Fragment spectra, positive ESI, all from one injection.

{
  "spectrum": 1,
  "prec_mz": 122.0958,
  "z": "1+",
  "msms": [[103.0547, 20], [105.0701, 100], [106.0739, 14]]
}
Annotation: By mass alone: 105.0701 C8H9+. Tentative formulas, best first: C8H12N+, score 0.88. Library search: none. RT 81 s.

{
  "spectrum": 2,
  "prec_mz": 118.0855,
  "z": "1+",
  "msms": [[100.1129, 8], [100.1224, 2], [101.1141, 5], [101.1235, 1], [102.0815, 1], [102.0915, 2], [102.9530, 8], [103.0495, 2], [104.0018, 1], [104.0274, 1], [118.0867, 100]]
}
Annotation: Best ion formula, uncertain: C5H12NO2+. RT 113 s.

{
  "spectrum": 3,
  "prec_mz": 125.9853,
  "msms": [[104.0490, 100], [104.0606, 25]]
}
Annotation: Likely inorganic or metal-containing ion. A better scan would help confirm this. RT 162 s.

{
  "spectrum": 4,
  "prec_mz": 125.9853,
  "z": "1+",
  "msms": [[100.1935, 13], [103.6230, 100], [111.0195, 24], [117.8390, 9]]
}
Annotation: Likely inorganic or metal-containing ion. A better scan would help confirm this. RT 458 s.

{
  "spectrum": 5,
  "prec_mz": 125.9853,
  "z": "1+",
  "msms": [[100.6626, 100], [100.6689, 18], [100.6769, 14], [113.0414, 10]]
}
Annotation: Likely inorganic or metal-containing ion. A better scan would help confirm this. RT 474 s.

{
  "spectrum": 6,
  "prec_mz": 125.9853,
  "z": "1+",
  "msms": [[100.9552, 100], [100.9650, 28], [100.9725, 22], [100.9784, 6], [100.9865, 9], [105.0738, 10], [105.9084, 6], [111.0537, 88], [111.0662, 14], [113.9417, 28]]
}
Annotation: Likely inorganic or metal-containing ion. A better scan would help confirm this. RT 523 s.

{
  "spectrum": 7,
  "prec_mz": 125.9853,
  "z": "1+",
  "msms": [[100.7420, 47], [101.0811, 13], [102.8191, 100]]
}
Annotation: Likely inorganic or metal-containing ion. A better scan would help confirm this. RT 563 s.

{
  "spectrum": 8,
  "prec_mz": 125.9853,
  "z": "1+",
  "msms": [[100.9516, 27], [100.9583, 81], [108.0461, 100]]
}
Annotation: Likely inorganic or metal-containing ion. A better scan would help confirm this. RT 585 s.

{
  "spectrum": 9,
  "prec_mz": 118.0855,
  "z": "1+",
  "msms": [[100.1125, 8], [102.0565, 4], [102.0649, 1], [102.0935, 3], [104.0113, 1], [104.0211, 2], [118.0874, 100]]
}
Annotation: By mass alone: 102.0649 C3H8N3O+. No formula scored well. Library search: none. RT 941 s.

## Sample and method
Study organism: Environmental
Acquired on: Agilent 6545 LC/Q-TOF
Material: ex vivo human gut microbiome community
Study: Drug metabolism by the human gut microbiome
